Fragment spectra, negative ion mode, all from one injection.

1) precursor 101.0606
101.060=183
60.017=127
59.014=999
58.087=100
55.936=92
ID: Mass differences fit C3H6 to 59.014. Best ion formula, uncertain: C5H9O2-. The spectrum may be mixed. Elutes at 4.6 min. Collision energy 35.

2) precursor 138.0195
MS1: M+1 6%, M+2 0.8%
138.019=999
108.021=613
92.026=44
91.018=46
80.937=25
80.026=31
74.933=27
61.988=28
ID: C6H4NO3-; most likely C6H5NO3 as [M-H]-. No structure assigned. Elutes at 4.6 min. Collision energy 35.

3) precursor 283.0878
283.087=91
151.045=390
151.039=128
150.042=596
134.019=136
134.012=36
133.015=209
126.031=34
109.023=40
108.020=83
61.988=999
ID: Mass differences fit C5H8O4 to 151.045. Ion formula C10H12N5O5-; adduct and structure open. What was isolated is the M+1 isotope of that ion. The spectrum may be mixed. Elutes at 4.6 min. Collision energy 35.

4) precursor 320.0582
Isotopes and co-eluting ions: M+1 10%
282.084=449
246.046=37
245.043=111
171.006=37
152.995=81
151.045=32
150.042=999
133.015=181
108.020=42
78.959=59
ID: [M+Cl]- of C10H13N5O5; a weak lead is Guanosine, Nc1nc2c(ncn2C2OC(CO)C(O)C2O)c(=O)[nH]1 or something close to it. What was isolated is the M+2 isotope of that ion. Elutes at 4.6 min. Collision energy 35.

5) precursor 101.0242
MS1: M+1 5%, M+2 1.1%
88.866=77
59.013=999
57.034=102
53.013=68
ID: Mass differences fit C2H2O to 59.013, CO2 to 57.034. Best ion formula, uncertain: C4H5O3-. Elutes at 4.6 min. Collision energy 35.

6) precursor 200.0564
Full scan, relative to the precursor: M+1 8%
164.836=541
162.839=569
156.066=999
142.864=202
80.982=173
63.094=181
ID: Mass differences fit CO2 to 156.066. Best ion formula, uncertain: C8H10NO5-. Much of the strong signal is not assigned to this ion. Elutes at 4.6 min. Collision energy 35.

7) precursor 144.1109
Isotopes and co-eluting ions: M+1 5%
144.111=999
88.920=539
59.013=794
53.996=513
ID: Best ion formula, uncertain: C8H15O2-. What was isolated is the M+1 isotope of that ion. Elutes at 4.7 min. Collision energy 35.

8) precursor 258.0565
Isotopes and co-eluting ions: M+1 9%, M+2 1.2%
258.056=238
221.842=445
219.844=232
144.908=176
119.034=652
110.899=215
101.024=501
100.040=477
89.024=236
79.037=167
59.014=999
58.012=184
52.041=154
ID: C8H15ClNO6-; most likely C8H15NO6 as [M+Cl]-. No structure assigned. What was isolated is the M+2 isotope of that ion. Elutes at 4.7 min. Collision energy 35.

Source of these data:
Sample origin: Vibrio cholerae
Mass spectrometer: Thermo Fusion Orbitrap
Study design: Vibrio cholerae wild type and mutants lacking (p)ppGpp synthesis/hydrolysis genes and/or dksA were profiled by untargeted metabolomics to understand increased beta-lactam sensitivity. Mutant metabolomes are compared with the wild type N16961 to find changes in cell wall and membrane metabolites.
Sample metadata: material: bacterial cells; strain: N16961 background; method: hilic neg; factor: mutanat; sample source: Bacterial origin
Project: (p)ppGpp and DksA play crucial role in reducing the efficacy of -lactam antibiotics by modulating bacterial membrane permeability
